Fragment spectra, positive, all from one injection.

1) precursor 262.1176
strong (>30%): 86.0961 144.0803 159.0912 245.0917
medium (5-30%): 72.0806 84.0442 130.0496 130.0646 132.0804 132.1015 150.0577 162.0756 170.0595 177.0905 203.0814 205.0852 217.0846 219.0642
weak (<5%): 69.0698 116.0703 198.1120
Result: [M+H]+ of C13H15N3O3; probably Trp-gly, NC(Cc1c[nH]c2ccccc12)C(=O)NCC(=O)O or a near isomer. Likely class: Carboxylic acids and derivatives. Observed at 1.0 min.
Fragment ions: 69.0698: C5H9+ (loss of C8H7N3O3); 72.0806: C4H10N+ (loss of C9H6N2O3); 84.0442: C4H6NO+ (loss of C9H10N2O2); 86.0961: C5H12N+ (loss of C8H4N2O3); 116.0703: C5H10NO2+ (loss of C8H6N2O); 130.0496: C5H8NO3+ (loss of C8H8N2); 130.0646: C9H8N+ (loss of C4H8N2O3); 132.0804: C9H10N+ (loss of C4H6N2O3); 144.0803: C10H10N+ (loss of C3H6N2O3); 159.0912: C10H11N2+ (loss of C3H5NO3); 170.0595: C11H8NO+ (loss of C2H8N2O2); 177.0905: C11H13O2+ (loss of C2H3N3O); 203.0814: C11H11N2O2+ (loss of C2H5NO); 205.0852: C12H13O3+ (loss of CH3N3); 245.0917: C13H13N2O3+ (loss of NH3)
Possible structures for C13H15N3O3 [M+H]+ (probability): Trp-gly, NC(Cc1c[nH]c2ccccc12)C(=O)NCC(=O)O, p=76%; none of these, p=24%

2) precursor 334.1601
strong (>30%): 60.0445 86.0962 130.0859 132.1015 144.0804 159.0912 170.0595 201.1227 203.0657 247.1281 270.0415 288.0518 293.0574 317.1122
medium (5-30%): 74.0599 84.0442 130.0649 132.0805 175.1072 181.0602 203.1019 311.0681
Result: Tentative composition C13H24N3O7+. Observed at 1.0 min.
Fragment ions: 60.0445: C2H6NO+; 74.0599: C3H8NO+; 84.0442: C4H6NO+; 86.0962: C5H12N+; 130.0649: C9H8N+; 130.0859: C6H12NO2+; 132.0805: C9H10N+; 132.1015: C6H14NO2+; 144.0804: C10H10N+ (loss of C3H14N2O7); 159.0912: C10H11N2+ (loss of C3H13NO7); 170.0595: C11H8NO+ (loss of C2H16N2O6); 175.1072: C7H15N2O3+ (loss of C6H9NO4); 181.0602: C8H9N2O3+ (loss of C5H15NO4); 201.1227: C9H17N2O3+ (loss of C4H7NO4); 203.0657: C7H11N2O5+ (loss of C6H13NO2); 203.1019: C8H15N2O4+ (loss of C5H9NO3); 247.1281: C10H19N2O5+ (loss of C3H5NO2)
Possible structures for C13H23N3O7 [M+H]+ (probability): Ser-Asp-Leu, CC(C)CC(NC(=O)C(CC(=O)O)NC(=O)C(N)CO)C(=O)O, p=15%; Ser-Asp-Ile, CCC(C)C(NC(=O)C(CC(=O)O)NC(=O)C(N)CO)C(=O)O, p=7%; Ile-Asp-Ser, CCC(C)C(N)C(=O)NC(CC(=O)O)C(=O)NC(CO)C(=O)O, p=6%; Leu-Ser-Asp, CC(C)CC(N)C(=O)NC(CO)C(=O)NC(CC(=O)O)C(=O)O, p=3%; none of these, p=69%

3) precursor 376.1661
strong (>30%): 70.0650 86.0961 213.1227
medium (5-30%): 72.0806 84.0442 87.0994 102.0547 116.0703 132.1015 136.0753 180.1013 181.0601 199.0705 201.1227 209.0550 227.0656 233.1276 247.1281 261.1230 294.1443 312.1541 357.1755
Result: Low-mass fragments fit 136.0753 C8H10NO+, 132.1015 C6H14NO2+, 116.0703 C5H10NO2+, 102.0547 C4H8NO2+, 86.0961 C5H12N+, 84.0442 C4H6NO+, 72.0806 C4H10N+, 70.0650 C4H8N+. Often a marker: 136.0753 (tyrosine immonium), 86.0961 (leucine or isoleucine immonium), 84.0442 (glutamate or glutamine fragment); isomers are possible. Ranked ion formulas (unconfirmed): C19H23FN3O4+ 0.31. Observed at 1.0 min.

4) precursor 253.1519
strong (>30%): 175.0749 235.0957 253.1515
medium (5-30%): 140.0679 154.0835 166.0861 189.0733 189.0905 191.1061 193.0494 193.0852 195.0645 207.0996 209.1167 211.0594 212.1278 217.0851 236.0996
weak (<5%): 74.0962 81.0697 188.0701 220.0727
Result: Tentative composition C11H22N2NaO3+. This ion alone may not settle the call. Some main peaks are unassigned, so the spectrum may be mixed. Observed at 1.0 min.

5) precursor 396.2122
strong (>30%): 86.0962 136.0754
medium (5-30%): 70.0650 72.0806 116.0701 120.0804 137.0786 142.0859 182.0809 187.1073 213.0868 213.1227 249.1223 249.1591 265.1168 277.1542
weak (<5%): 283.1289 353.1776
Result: Tentatively Leu-Tyr-Thr, CC(C)CC(N)C(=O)NC(Cc1ccc(O)cc1)C(=O)NC(C(=O)O)C(C)O or a related isomer (C19H29N3O6, [M+H]+). Observed at 1.1 min.
Fragment ions: 70.0650: C4H8N+; 72.0806: C4H10N+; 86.0962: C5H12N+; 116.0701: C5H10NO2+; 120.0804: C8H10N+; 136.0754: C8H10NO+; 142.0859: C7H12NO2+; 182.0809: C9H12NO3+; 187.1073: C8H15N2O3+; 213.0868: C9H13N2O4+ (loss of C10H17NO2); 213.1227: C10H17N2O3+ (loss of C9H13NO3); 249.1223: C13H17N2O3+ (loss of C6H13NO3); 249.1591: C14H21N2O2+ (loss of C5H9NO4); 265.1168: C13H17N2O4+ (loss of C6H13NO2); 277.1542: C15H21N2O3+ (loss of C4H9NO3); 283.1289: C13H19N2O5+ (loss of C6H11NO)

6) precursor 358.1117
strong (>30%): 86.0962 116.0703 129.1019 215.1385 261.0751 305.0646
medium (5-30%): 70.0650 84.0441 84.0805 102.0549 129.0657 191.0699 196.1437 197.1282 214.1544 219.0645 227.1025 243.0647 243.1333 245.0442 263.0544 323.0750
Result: Tentative composition C15H20NO9+. A better scan would help confirm this. Observed at 1.1 min.
Fragment ions: 191.0699: C11H11O3+ (loss of C4H9NO6); 219.0645: C12H11O4+ (loss of C3H9NO5); 243.0647: C14H11O4+ (loss of CH9NO5); 245.0442: C13H9O5+ (loss of C2H11NO4); 261.0751: C14H13O5+ (loss of CH7NO4); 263.0544: C13H11O6+ (loss of C2H9NO3); 305.0646: C15H13O7+ (loss of 2 H2O + NH3); 323.0750: C15H15O8+ (loss of H2O + NH3)

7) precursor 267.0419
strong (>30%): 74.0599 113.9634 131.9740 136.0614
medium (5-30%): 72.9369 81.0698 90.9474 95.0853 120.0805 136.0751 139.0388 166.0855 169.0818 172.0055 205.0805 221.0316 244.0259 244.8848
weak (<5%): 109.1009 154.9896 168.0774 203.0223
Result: Low-mass fragments fit 139.0388 C7H7O3+, 136.0751 C8H10NO+, 136.0614 C5H6N5+, 120.0805 C8H10N+, 81.0698 C6H9+. Often a marker: 136.0751 (tyrosine immonium), 136.0614 (protonated adenine); isomers are possible. Observed at 1.2 min.

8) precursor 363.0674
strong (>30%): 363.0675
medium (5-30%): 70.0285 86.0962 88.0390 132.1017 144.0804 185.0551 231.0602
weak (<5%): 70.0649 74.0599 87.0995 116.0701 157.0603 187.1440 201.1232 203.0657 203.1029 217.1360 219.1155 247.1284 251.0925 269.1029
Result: Low-mass fragments fit 157.0603 C6H9N2O3+, 144.0804 C10H10N+, 132.1017 C6H14NO2+, 116.0701 C5H10NO2+, 88.0390 C3H6NO2+, 86.0962 C5H12N+, 74.0599 C3H8NO+, 70.0649 C4H8N+, 70.0285 C3H4NO+. Often a marker: 86.0962 (leucine or isoleucine immonium); isomers are possible. Ranked ion formulas (unconfirmed): C9H17N4NaO8P+ 0.12. Observed at 1.2 min.

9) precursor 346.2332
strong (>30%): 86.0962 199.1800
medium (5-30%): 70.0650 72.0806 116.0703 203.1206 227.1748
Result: Tentatively Leu-Leu-Thr, CC(C)CC(N)C(=O)NC(CC(C)C)C(=O)NC(C(=O)O)C(C)O or a related isomer (C16H31N3O5, [M+H]+). Observed at 1.3 min.
Fragment ions: 70.0650: C4H8N+; 72.0806: C4H10N+; 86.0962: C5H12N+; 116.0703: C5H10NO2+; 199.1800: C11H23N2O+ (loss of C5H9NO4); 227.1748: C12H23N2O2+ (loss of C4H9NO3)

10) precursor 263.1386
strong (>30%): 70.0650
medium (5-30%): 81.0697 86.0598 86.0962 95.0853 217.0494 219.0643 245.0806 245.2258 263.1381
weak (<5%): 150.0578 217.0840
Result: [M+H]+ of C14H18N2O3; probably Prolylyphenylalanine, O=C(O)C(Cc1ccccc1)NC(=O)C1CCCN1 or a near isomer. Likely class: Carboxylic acids and derivatives. Observed at 1.3 min.
Fragment ions: 70.0650: C4H8N+ (loss of C10H11NO3); 81.0697: C6H9+ (loss of C8H10N2O3); 86.0598: C4H8NO+ (loss of C10H11NO2); 86.0962: C5H12N+ (loss of C9H7NO3); 95.0853: C7H11+ (loss of C7H8N2O3); 263.1381: precursor
Possible structures for C14H18N2O3 [M+H]+ (probability): Prolylyphenylalanine, O=C(O)C(Cc1ccccc1)NC(=O)C1CCCN1, p=75%; none of these, p=25%

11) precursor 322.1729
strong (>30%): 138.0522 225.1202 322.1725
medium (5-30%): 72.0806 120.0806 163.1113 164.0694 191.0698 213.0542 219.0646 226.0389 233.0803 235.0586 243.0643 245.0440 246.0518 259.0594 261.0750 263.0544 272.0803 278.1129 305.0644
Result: Tentative composition C14H25N3NaO4+. Observed at 1.3 min.

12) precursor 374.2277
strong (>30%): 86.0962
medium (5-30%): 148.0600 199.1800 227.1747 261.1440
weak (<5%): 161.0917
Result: Tentatively Ile-Ile-Glu, CCC(C)C(N)C(=O)NC(C(=O)NC(CCC(=O)O)C(=O)O)C(C)CC or a related isomer (C17H31N3O6, [M+H]+). Observed at 1.3 min.
Fragment ions: 86.0962: C5H12N+; 148.0600: C5H10NO4+; 161.0917: C6H13N2O3+; 199.1800: C11H23N2O+ (loss of C6H9NO5); 227.1747: C12H23N2O2+ (loss of C5H9NO4); 261.1440: C11H21N2O5+ (loss of C6H11NO)
Possible structures for C17H31N3O6 [M+H]+ (probability): Ile-Ile-Glu, CCC(C)C(N)C(=O)NC(C(=O)NC(CCC(=O)O)C(=O)O)C(C)CC, p=17%; Leu-Leu-Glu, CC(C)CC(N)C(=O)NC(CC(C)C)C(=O)NC(CCC(=O)O)C(=O)O, p=10%; Ile-Leu-Glu, CCC(C)C(N)C(=O)NC(CC(C)C)C(=O)NC(CCC(=O)O)C(=O)O, p=7%; Leu-Ile-Glu, CCC(C)C(NC(=O)C(N)CC(C)C)C(=O)NC(CCC(=O)O)C(=O)O, p=5%; none of these, p=61%

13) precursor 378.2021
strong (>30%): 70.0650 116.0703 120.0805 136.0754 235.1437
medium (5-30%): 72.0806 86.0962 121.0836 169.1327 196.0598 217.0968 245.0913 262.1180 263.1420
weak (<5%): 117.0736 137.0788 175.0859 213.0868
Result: Tentatively Tyr-Val-Pro, CC(C)C(NC(=O)C(N)Cc1ccc(O)cc1)C(=O)N1CCCC1C(=O)O or a related isomer (C19H27N3O5, [M+H]+). Likely class: Carboxylic acids and derivatives. Observed at 1.4 min.
Fragment ions: 70.0650: C4H8N+; 72.0806: C4H10N+; 86.0962: C5H12N+; 116.0703: C5H10NO2+; 120.0805: C8H10N+; 136.0754: C8H10NO+; 169.1327: C9H17N2O+; 175.0859: C10H11N2O+; 196.0598: C9H10NO4+ (loss of C10H18N2O); 213.0868: C9H13N2O4+ (loss of C10H15NO); 217.0968: C12H13N2O2+ (loss of C7H15NO3); 235.1437: C13H19N2O2+ (loss of C6H9NO3); 245.0913: C13H13N2O3+ (loss of C6H15NO2); 262.1180: C13H16N3O3+ (loss of C6H12O2)
Possible structures for C19H27N3O5 [M+H]+ (probability): Tyr-Val-Pro, CC(C)C(NC(=O)C(N)Cc1ccc(O)cc1)C(=O)N1CCCC1C(=O)O, p=40%; Val-Tyr-Pro, CC(C)C(N)C(=O)NC(Cc1ccc(O)cc1)C(=O)N1CCCC1C(=O)O, p=8%; none of these, p=52%

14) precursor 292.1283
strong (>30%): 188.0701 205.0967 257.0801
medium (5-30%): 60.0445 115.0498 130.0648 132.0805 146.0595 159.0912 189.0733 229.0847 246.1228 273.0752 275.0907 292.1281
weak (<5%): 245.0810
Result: [M+H]+ of C14H17N3O4; probably NC(CO)C(=O)NC(Cc1c[nH]c2ccccc12)C(=O)O or a near isomer. Likely class: Carboxylic acids and derivatives. Observed at 1.4 min.
Fragment ions: 60.0445: C2H6NO+; 115.0498: C4H7N2O2+ (loss of C10H11NO2); 130.0648: C9H8N+ (loss of C5H10N2O4); 132.0805: C9H10N+ (loss of C5H8N2O4); 146.0595: C9H8NO+ (loss of C5H10N2O3); 159.0912: C10H11N2+ (loss of C4H7NO4); 188.0701: C11H10NO2+ (loss of C3H8N2O2); 205.0967: C11H13N2O2+ (loss of C3H5NO2); 246.1228: C13H16N3O2+ (loss of CH2O2); 292.1281: precursor
Possible structures for C14H17N3O4 [M+H]+ (probability): NC(CO)C(=O)NC(Cc1c[nH]c2ccccc12)C(=O)O, p=70%; none of these, p=30%

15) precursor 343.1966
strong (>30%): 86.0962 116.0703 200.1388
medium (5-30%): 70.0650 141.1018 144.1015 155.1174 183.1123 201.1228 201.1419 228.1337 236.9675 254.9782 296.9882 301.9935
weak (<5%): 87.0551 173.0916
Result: Tentatively Asn-Leu-Pro, CC(C)CC(NC(=O)C(N)CC(N)=O)C(=O)N1CCCC1C(=O)O or a related isomer (C15H26N4O5, [M+H]+). Observed at 1.5 min.
Fragment ions: 70.0650: C4H8N+; 86.0962: C5H12N+; 87.0551: C3H7N2O+; 116.0703: C5H10NO2+; 141.1018: C7H13N2O+; 144.1015: C7H14NO2+ (loss of C8H13N3O3); 155.1174: C8H15N2O+ (loss of C7H12N2O4); 173.0916: C7H13N2O3+ (loss of C8H14N2O2); 183.1123: C9H15N2O2+ (loss of C6H12N2O3); 200.1388: C9H18N3O2+ (loss of C6H9NO3); 201.1228: C9H17N2O3+ (loss of C6H10N2O2); 228.1337: C10H18N3O3+ (loss of C5H9NO2)
Possible structures for C15H26N4O5 [M+H]+ (probability): Asn-Ile-Pro, CCC(C)C(NC(=O)C(N)CC(N)=O)C(=O)N1CCCC1C(=O)O, p=27%; Asn-Leu-Pro, CC(C)CC(NC(=O)C(N)CC(N)=O)C(=O)N1CCCC1C(=O)O, p=9%; none of these, p=64%

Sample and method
Source: Alternaria
Instrument: Q Exactive
Material: fungal culture extract
Time: 3 weeks
Extract: ethyl acetate
Method: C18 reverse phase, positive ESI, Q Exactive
Title: Chemical and Genetic Fungal Diversity
